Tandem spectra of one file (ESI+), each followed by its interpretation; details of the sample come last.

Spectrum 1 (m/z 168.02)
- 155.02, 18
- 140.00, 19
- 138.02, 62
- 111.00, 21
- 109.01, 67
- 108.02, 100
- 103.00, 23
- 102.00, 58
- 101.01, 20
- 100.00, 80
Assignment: Likely magnesium adduct ion: MgC5H8N2OS+. It comes off at 1.8 min.

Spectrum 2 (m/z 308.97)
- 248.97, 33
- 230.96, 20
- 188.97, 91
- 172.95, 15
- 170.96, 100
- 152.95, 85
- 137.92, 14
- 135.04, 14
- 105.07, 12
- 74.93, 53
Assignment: Likely inorganic or metal-containing ion. It comes off at 3.2 min.

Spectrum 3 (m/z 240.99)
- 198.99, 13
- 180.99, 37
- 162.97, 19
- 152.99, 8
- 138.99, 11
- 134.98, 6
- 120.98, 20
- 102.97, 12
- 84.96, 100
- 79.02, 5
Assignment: Likely inorganic or metal-containing ion. It comes off at 0.7 min.

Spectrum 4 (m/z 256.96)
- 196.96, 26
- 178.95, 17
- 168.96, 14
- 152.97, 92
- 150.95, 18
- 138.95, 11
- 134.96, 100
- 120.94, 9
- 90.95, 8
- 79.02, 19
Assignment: Likely inorganic or metal-containing ion. It comes off at 1.4 min.

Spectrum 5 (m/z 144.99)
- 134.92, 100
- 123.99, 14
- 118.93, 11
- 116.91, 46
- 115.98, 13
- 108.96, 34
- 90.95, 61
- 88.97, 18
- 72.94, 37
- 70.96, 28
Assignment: Likely inorganic or metal-containing ion. It comes off at 0.5 min.

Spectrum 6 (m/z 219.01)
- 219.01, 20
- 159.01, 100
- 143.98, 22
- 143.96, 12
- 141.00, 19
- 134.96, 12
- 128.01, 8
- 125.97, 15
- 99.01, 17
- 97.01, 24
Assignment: Likely inorganic or metal-containing ion. This scan alone may not settle the call. It comes off at 1.5 min.

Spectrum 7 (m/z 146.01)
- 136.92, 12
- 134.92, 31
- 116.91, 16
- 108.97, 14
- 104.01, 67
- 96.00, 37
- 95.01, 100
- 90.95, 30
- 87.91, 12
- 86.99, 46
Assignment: Likely inorganic or metal-containing ion. This scan alone may not settle the call. It comes off at 2.8 min.

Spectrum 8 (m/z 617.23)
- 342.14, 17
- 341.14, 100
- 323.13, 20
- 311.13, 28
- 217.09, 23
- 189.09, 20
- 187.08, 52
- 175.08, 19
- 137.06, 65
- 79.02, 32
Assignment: Best ion formula, uncertain: C31H37O13+. It comes off at 2.0 min.

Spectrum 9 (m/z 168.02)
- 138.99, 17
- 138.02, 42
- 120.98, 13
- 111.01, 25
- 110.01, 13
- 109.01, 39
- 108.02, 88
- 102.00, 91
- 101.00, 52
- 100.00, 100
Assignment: Likely magnesium adduct ion: MgC5H8N2OS+. It comes off at 2.3 min.

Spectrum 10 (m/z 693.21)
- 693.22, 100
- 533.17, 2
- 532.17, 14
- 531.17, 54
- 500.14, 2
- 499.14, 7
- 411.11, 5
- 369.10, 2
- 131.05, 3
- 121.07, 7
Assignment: Likely COC(=O)C1=COC(OC2OC(CO)C(O)C(O)C2O)C(=CCOC(=O)C=Cc2ccccc2)C1CC(=O)OCCc1ccc(O)cc1 or a close isomer (C34H38O14, [M+Na]+). It comes off at 3.1 min.
Structure candidates for C34H38O14 [M+Na]+, most likely first: COC(=O)C1=COC(OC2OC(CO)C(O)C(O)C2O)C(=CCOC(=O)C=Cc2ccccc2)C1CC(=O)OCCc1ccc(O)cc1 (0.88); something else (0.12)

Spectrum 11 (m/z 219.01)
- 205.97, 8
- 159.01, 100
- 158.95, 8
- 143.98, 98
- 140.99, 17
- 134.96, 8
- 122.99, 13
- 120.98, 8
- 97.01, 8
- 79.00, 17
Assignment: Likely inorganic or metal-containing ion. This scan alone may not settle the call. It comes off at 2.2 min.

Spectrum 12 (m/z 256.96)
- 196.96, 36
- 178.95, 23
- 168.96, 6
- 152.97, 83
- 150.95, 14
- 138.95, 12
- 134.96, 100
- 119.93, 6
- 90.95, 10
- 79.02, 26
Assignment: Likely inorganic or metal-containing ion. It comes off at 1.9 min.

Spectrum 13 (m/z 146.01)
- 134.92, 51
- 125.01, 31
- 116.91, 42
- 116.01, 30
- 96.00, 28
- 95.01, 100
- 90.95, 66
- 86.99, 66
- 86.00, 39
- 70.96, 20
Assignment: Likely inorganic or metal-containing ion. This scan alone may not settle the call. It comes off at 1.8 min.

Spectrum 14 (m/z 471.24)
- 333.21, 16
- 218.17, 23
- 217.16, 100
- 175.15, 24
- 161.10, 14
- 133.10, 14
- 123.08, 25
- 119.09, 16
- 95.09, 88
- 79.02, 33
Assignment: [M+H]+ of C27H34O7; a weak lead is Methyl angolensate, C=C1C2CCC3(C)C(c4ccoc4)OC(=O)CC13OC1CC(=O)C(C)(C)C(CC(=O)OC)C12C or something close to it. This scan alone may not settle the call. It comes off at 3.6 min.
Structure candidates for C27H34O7 [M+H]+, most likely first: Methyl angolensate, C=C1C2CCC3(C)C(c4ccoc4)OC(=O)CC13OC1CC(=O)C(C)(C)C(CC(=O)OC)C12C (0.34); C=C1C2CCC3(C)C(c4ccoc4)OC(=O)CC13OC1CC2(C)C(CC(=O)OC)C(C)(C)C1=O (0.07); C=C1C2(C)CCC3(C)C(c4ccoc4)OC(=O)CC13OC1CC(=O)C(C)(C)C(CC(=O)OC)C12 (0.03); something else (0.56)

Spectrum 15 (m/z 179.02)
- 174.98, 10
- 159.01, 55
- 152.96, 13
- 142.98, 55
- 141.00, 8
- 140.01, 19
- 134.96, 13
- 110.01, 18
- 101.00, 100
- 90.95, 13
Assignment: Best ion formula, uncertain: C4H12NaO2S2+. This scan alone may not settle the call. It comes off at 1.4 min.

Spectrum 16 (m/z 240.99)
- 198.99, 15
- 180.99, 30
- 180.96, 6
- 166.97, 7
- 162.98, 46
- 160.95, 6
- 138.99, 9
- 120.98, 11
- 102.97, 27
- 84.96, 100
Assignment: Likely inorganic or metal-containing ion. It comes off at 3.2 min.

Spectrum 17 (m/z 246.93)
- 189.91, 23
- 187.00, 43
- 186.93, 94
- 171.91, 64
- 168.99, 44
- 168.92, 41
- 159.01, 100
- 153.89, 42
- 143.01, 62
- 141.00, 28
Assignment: Likely inorganic or metal-containing ion. This scan alone may not settle the call. It comes off at 2.4 min.

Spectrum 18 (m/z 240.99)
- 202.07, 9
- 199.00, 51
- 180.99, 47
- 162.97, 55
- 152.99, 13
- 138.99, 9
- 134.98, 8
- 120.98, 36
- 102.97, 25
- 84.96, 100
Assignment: Likely inorganic or metal-containing ion. This scan alone may not settle the call. It comes off at 2.0 min.

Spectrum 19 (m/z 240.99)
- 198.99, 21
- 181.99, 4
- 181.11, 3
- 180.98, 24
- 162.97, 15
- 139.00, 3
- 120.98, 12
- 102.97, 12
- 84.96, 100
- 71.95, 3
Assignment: Likely inorganic or metal-containing ion. It comes off at 1.4 min.

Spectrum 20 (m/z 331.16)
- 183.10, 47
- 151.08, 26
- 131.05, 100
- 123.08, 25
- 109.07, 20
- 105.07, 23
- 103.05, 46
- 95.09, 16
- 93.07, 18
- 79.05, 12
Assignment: Best ion formula, uncertain: C19H23O5+. It comes off at 3.3 min.
Structure candidates for C19H22O5 [M+H]+, most likely first: CC1OC=CC2(O)C(O)CC(C)(OC(=O)C=Cc3ccccc3)C12 (0.15); C=CCC(OC(=O)C=Cc1ccccc1)C1OC(C)(C)OC1C=O (0.03); something else (0.82)

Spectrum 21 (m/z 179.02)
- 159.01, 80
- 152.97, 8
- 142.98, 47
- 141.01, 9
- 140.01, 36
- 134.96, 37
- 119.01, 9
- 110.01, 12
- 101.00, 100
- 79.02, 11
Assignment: Likely inorganic or metal-containing ion. This scan alone may not settle the call. It comes off at 0.9 min.

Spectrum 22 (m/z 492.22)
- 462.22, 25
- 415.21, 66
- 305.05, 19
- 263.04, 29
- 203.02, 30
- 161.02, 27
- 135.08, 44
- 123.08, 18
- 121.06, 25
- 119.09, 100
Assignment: Best ion formula, uncertain: C25H34NO9+. This scan alone may not settle the call. It comes off at 3.5 min.

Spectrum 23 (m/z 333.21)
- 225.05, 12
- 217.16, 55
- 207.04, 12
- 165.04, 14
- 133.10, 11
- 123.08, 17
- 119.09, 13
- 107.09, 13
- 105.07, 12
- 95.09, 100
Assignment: C20H29O4+; most likely C20H28O4 as [M+H]+. No structure assigned. It comes off at 3.6 min.

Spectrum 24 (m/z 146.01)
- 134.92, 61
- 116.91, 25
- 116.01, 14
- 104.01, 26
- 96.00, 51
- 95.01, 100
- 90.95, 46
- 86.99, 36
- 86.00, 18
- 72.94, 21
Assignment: Likely inorganic or metal-containing ion. This scan alone may not settle the call. It comes off at 1.1 min.

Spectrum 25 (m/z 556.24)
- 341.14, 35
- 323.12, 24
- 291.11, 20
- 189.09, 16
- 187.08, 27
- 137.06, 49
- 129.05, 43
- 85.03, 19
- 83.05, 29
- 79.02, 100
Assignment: Composition C26H38NO12+; not identified further. Class: Lignan glycosides. It comes off at 2.0 min.

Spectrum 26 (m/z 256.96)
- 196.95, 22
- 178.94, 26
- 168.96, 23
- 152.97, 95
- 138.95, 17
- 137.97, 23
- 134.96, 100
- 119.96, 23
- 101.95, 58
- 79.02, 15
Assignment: Likely inorganic or metal-containing ion. It comes off at 2.7 min.

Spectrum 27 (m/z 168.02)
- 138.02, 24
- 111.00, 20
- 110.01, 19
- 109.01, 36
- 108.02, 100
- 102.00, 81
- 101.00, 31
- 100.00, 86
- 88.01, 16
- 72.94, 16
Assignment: Likely magnesium adduct ion: MgC5H8N2OS+. It comes off at 0.8 min.

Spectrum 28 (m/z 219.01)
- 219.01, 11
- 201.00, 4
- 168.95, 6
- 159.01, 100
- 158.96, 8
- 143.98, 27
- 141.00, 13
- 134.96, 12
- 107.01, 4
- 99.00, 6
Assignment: Likely inorganic or metal-containing ion. This scan alone may not settle the call. It comes off at 1.0 min.

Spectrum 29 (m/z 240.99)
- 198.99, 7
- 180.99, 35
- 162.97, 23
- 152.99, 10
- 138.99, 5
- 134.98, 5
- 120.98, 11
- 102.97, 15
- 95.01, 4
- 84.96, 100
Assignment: Likely inorganic or metal-containing ion. It comes off at 2.5 min.

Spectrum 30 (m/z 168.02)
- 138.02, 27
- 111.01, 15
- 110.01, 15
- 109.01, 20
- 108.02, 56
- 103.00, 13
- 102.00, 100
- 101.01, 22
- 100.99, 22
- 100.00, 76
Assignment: Likely magnesium adduct ion: MgC5H8N2OS+. It comes off at 2.8 min.

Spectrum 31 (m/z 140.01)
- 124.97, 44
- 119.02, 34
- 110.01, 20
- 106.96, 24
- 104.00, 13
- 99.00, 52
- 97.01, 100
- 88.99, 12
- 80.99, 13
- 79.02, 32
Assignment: Best ion formula, uncertain: C2H7NO4P+. This scan alone may not settle the call. It comes off at 0.6 min.

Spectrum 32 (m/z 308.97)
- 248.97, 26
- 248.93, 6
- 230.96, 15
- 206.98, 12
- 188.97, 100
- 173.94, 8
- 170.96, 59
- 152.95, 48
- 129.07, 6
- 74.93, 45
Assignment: Likely inorganic or metal-containing ion. It comes off at 2.5 min.

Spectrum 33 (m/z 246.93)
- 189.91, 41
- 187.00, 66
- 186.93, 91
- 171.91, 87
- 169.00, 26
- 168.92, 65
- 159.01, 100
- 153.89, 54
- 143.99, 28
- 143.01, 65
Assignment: Likely inorganic or metal-containing ion. This scan alone may not settle the call. It comes off at 3.4 min.

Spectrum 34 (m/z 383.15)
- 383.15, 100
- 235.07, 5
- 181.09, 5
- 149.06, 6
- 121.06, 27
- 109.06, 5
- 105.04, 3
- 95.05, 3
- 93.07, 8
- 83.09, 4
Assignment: C22H23O6+; most likely C22H22O6 as [M+H]+. No structure assigned. This scan alone may not settle the call. It comes off at 3.7 min.
Structure candidates for C22H22O6 [M+H]+, most likely first: Glycyrin, COc1cc2oc(=O)c(-c3ccc(O)cc3O)cc2c(OC)c1CC=C(C)C (0.30); COc1ccc(-c2cc3ccc(OC(=O)C(C)(C)C)cc3oc2=O)c(OC)c1 (0.03); COc1ccc(C=C2Oc3cc(OC(=O)C(C)(C)C)ccc3C2=O)c(OC)c1 (0.03); something else (0.64)

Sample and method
MS platform: Maxis II HD Bruker q-TOF
Study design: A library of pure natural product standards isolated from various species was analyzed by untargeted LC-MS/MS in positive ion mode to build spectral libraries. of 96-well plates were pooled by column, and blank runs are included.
Run type: standard
Project: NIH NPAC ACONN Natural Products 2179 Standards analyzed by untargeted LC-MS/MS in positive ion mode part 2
